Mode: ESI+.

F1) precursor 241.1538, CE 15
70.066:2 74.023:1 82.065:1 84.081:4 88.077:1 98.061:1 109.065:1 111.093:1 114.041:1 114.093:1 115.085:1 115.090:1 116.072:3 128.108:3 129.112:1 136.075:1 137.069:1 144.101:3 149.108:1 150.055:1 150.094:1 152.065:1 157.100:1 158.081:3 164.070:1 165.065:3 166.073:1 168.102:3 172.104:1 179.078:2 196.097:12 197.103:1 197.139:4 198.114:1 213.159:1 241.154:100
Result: Losses from the precursor: C2H7N to 196.097. Low-mass fragments fit 128.108 C7H14NO+, 116.072 C5H10NO2+, 114.093 C6H12NO+, 111.093 C6H11N2+, 88.077 C4H10NO+, 84.081 C5H10N+, 74.023 C2H4NO2+, 70.066 C4H8N+. Tentative formulas, best first: C12H21N2O3+ (score 0.47, explains 76%). RT = 1.1 min

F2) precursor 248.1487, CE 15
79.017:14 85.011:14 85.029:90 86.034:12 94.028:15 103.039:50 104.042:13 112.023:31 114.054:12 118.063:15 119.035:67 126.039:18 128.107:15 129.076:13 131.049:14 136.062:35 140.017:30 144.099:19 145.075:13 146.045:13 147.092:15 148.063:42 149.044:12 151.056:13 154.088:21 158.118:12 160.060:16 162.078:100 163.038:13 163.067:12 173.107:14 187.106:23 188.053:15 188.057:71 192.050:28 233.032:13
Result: Low-mass fragments fit 103.039 C4H7O3+, 85.029 C4H5O2+. RT = 1.1 min

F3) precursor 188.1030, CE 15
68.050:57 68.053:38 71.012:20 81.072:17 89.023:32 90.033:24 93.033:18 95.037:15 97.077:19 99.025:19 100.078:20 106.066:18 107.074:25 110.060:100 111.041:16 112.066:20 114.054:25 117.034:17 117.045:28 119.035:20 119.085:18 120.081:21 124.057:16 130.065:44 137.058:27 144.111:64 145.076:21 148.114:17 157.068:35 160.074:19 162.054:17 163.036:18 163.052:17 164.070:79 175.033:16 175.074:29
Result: Low-mass fragments fit 97.077 C5H9N2+, 89.023 C3H5O3+, 71.012 C3H3O2+, 68.050 C4H6N+. RT = 1.0 min

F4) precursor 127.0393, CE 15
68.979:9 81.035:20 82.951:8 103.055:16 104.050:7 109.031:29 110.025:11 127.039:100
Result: Best ion formula, uncertain: C6H7O3+. RT = 1.3 min

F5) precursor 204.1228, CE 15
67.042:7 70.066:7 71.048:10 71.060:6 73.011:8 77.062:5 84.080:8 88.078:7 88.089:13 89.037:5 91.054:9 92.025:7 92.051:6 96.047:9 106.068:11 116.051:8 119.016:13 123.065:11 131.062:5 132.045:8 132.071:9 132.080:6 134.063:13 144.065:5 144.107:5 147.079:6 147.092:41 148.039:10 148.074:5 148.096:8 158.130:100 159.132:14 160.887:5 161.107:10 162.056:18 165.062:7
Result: Low-mass fragments fit 84.080 C5H10N+, 71.060 C3H7N2+, 70.066 C4H8N+. RT = 1.0 min

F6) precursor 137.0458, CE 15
55.029:4 65.038:7 70.000:10 70.064:5 74.094:8 81.033:10 85.070:5 91.037:8 91.058:8 92.024:25[C4H2N3+ loss of CH3NO] 92.038:7 93.026:5 94.039:4[C4H4N3+ loss of HNCO] 94.066:5 96.045:15 97.013:4 97.053:7 106.949:4 109.052:6 110.053:6 110.058:5 112.040:8 112.076:8 112.086:8 113.006:4 117.045:3 119.036:100[C5H3N4+ loss of H2O] 120.038:52 121.039:6 122.037:8 122.863:3 123.110:8 124.039:8 137.045:22[C5H5N4O+ (precursor)]
Result: C5H5N4O+; most likely C5H4N4O as [M+H]+. No structure assigned. RT = 1.2 min.
Structure candidates for C5H4N4O [M+H]+, most likely first: Allopurinol, Oc1ncnc2n[nH]cc12 (7%) | 9-hydroxypurine, On1cnc2cncnc21 (5%) | other (88%)

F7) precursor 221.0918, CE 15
80.052:4 89.038:7[C7H5+] 93.057:5 103.055:11[C8H7+] 104.050:7[C7H6N+] 107.061:5[C6H7N2+] 115.052:6 116.050:9[C8H6N+] 121.077:12[C7H9N2+] 122.100:9 128.049:5[C9H6N+ loss of C2H7NO3] 130.065:100[C9H8N+ loss of C2H5NO3] 131.061:19[C8H7N2+ loss of C3H6O3] 131.068:5 132.045:40[C8H6NO+ loss of C3H7NO2] 132.067:4 133.049:4 133.074:13 134.060:6[C8H8NO+ loss of C3H5NO2] 139.978:4 147.092:11[C9H11N2+ loss of C2H2O3] 149.110:5 156.068:6 157.075:22[C10H9N2+ loss of CH2O2 + H2O] 158.061:43[C10H8NO+ loss of CH5NO2] 158.080:6 159.064:12 160.888:4 161.070:44[C9H9N2O+ loss of C2H4O2] 175.086:21[C10H11N2O+ loss of CH2O2] 175.122:7 176.067:6 181.982:4 203.081:47[C11H11N2O2+ loss of H2O] 206.081:7 221.092:9[C11H13N2O3+ (precursor)]
Result: Best ion formula, uncertain: C11H13N2O3+. RT = 1.4 min.
Structure candidates, most likely first: Indole-3-pyrubate, O=C(O)C(=O)Cc1c[nH]c2ccccc12 as [M+NH4]+ (9%) | 2-hydroxy-tryptophan, NC(Cc1c(O)[nH]c2ccccc12)C(=O)O as [M+H]+ (6%) | Farylhydrazone C, CC(=O)C(C)=NNc1ccccc1C(=O)O as [M+H]+ (5%) | other (80%)

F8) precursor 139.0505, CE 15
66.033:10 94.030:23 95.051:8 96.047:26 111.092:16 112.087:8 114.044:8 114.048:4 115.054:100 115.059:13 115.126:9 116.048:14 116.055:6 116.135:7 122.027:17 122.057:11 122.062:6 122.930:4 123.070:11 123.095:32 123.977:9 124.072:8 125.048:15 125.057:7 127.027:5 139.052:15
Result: Best ion formula, uncertain: C6H7N2O2+. Some main peaks are unassigned, so the spectrum may be mixed. RT = 1.3 min

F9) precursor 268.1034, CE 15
84.081:11[C5H10N+] 96.046:4[C5H6NO+] 114.066:7[C4H8N3O+] 116.071:3 119.036:18[C5H3N4+] 130.087:5[C6H12NO2+] 136.062:100[C5H6N5+ protonated adenine] 137.064:7 138.103:4 166.098:10[C8H12N3O+]
Result: Likely Adenosine, Nc1ncnc2c1ncn2C1OC(CO)C(O)C1O (C10H13N5O4, [M+H]+). Likely class: Purine nucleosides. RT = 1.2 min.
Structure candidates for C10H13N5O4 [M+H]+, most likely first: Adenosine, Nc1ncnc2c1ncn2C1OC(CO)C(O)C1O (80%) | other (20%)

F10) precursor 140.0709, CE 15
58.065:4[C3H8N+ loss of C4H2O2] 79.053:21[C6H7+ loss of CH3NO2] 84.080:21[C5H10N+ loss of C2O2] 96.044:8[C5H6NO+ loss of C2H4O] 96.048:14 97.050:11 97.077:12 102.055:8[C4H8NO2+ loss of C3H2] 109.090:8 115.055:16 120.042:4 123.043:5[C7H7O2+ loss of NH3] 123.092:7 125.048:100 126.051:17 140.069:15
Result: C7H10NO2+; most likely C7H9NO2 as [M+H]+. No structure assigned. RT = 1.5 min

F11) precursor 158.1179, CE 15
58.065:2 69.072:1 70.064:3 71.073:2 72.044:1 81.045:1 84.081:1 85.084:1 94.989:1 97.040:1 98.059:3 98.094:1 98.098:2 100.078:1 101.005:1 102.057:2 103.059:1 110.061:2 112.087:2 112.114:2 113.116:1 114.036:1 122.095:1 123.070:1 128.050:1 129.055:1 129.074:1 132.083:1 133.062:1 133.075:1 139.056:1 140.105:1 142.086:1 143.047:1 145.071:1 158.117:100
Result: Ion formula C8H16NO2+; adduct and structure open. RT = 1.0 min

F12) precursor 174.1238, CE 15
56.050:3[C3H6N+] 68.050:3[C4H6N+] 69.034:5[C4H5O+] 71.061:3[C3H7N2+] 72.066:3 81.042:4 83.061:6[C4H7N2+ loss of C3H9NO2] 86.059:12[C4H8NO+ loss of C3H8N2O] 87.044:39[C4H7O2+ loss of C3H9N3] 88.087:2[C3H10N3+ loss of C4H6O2] 102.091:2[C5H12NO+ loss of C2H4N2O] 103.053:3 104.070:9[C4H10NO2+ loss of C3H6N2] 107.047:4 107.063:3 111.056:7[C5H7N2O+ loss of C2H9NO] 117.042:4 118.038:4 119.059:7 120.038:2 124.087:6[C6H10N3+ loss of CH6O2] 125.071:2[C6H9N2O+ loss of CH7NO] 130.012:3 130.065:3 132.079:8 134.059:7 134.992:4 135.093:4 143.075:3 144.102:4 147.092:3 147.096:5 149.076:9 150.068:3 161.068:3 174.124:100[C7H16N3O2+ (precursor)]
Result: Best ion formula, uncertain: C7H16N3O2+. RT = 1.1 min.
Structure candidates for C7H15N3O2 [M+H]+, most likely first: 4-[[amino(dimethylamino)methylidene]amino]butanoic acid, CN(C)C(N)=NCCCC(=O)O (10%) | other (90%)

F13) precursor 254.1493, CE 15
82.052:8 83.060:27[C4H7N2+] 84.083:65 95.059:7[C5H7N2+] 96.044:9[C5H6NO+] 97.040:7[C4H5N2O+] 108.047:20 110.060:7[C6H8NO+] 113.060:8[C6H9O2+] 122.062:7[C7H8NO+] 124.040:8[C6H6NO2+] 125.048:7 126.055:85[C6H8NO2+] 126.093:11[C7H12NO+] 135.084:9 137.107:14[C8H13N2+] 149.107:25[C9H13N2+] 150.091:11[C9H12NO+] 150.110:8 151.041:14 151.111:10 153.066:8[C7H9N2O2+] 154.088:18 161.075:8 163.064:10 164.072:20[C9H10NO2+ loss of C3H10N2O] 166.088:10 166.125:14 166.133:11[C9H16N3+ loss of C3H4O3] 167.117:39[C9H15N2O+ loss of C3H5NO2] 178.089:11 192.068:12 192.101:16[C11H14NO2+ loss of CH6N2O] 210.112:21[C11H16NO3+ loss of CH4N2] 212.138:35[C10H18N3O2+ loss of C2H2O] 254.150:100[C12H20N3O3+ (precursor)]
Result: C12H20N3O3+; most likely C12H19N3O3 as [M+H]+. No structure assigned. Likely class: Carboxylic acids and derivatives. A better scan would help confirm this. RT = 1.5 min.
Structure candidates for C12H19N3O3 [M+H]+, most likely first: CC(=O)NCCCC1NC(=O)C2CCCN2C1=O (in silico) (19%) | other (81%)

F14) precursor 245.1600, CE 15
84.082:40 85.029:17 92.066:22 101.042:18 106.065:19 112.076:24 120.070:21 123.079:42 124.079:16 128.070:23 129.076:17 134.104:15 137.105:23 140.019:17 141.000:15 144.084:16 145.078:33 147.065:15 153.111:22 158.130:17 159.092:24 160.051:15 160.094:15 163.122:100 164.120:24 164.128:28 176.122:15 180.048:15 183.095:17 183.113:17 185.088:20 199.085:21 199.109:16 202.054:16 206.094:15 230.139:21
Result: Low-mass fragments fit 84.082 C5H10N+. Tentative formulas, best first: C10H21N4O3+ (score 0.13, explains 54%). RT = 1.2 min

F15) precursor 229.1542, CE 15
70.065:33[C4H8N+] 82.065:3 96.081:13[C6H10N+] 114.067:6 114.091:7[C6H12NO+] 116.071:4[C5H10NO2+] 126.092:3 142.086:86[C7H12NO2+ loss of C4H9NO] 143.091:7 166.099:4 184.108:9 229.154:100[C11H21N2O3+ (precursor)]
Result: Tentatively Tmap, CC(C(=O)N1CCCC1C(=O)[O-])[N+](C)(C)C (C11H21N2O3, [M]+). RT = 1.0 min.
Structure candidates, most likely first: Tmap, CC(C(=O)N1CCCC1C(=O)[O-])[N+](C)(C)C as [M]+ (63%) | C[N+](C)(C)CCC(=O)N1CCCC1C(=O)O as [M]+ (in silico) (3%) | other (34%)

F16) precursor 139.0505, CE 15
56.050:6[C3H6N+ loss of C3HNO2] 68.051:7[C4H6N+ loss of C2HNO2] 77.027:19 78.034:46[C5H4N+ loss of CH3NO2] 79.037:6 79.040:20 92.051:3 93.045:5[C5H5N2+ loss of CH2O2] 94.028:17[C5H4NO+ loss of CH3NO] 94.067:8 95.033:8 95.061:15[C5H7N2+ loss of CO2] 95.068:6 96.045:21[C5H6NO+ loss of HNCO] 97.077:8 98.098:6 98.964:4 104.039:3 105.022:14 106.029:73 106.075:4 107.032:19 108.046:3 111.923:3 112.040:8[C5H6NO2+ loss of HCN] 121.043:7 122.024:24[C6H4NO2+ loss of NH3] 122.035:6 122.045:5 122.049:5 123.030:4 123.057:4 139.049:100[C6H7N2O2+ (precursor)] 139.054:23
Result: C6H7N2O2+; most likely C6H6N2O2 as [M+H]+. No structure assigned. RT = 0.9 min.
Structure candidates for C6H6N2O2 [M+H]+, most likely first: Nicotinamide N-oxide, NC(=O)c1ccc[n+]([O-])c1 (16%) | 6-aminonicotinic acid, Nc1ccc(C(=O)O)cn1 (4%) | other (80%)

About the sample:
Mass spectrometer: Waters SYNAPT G2-S
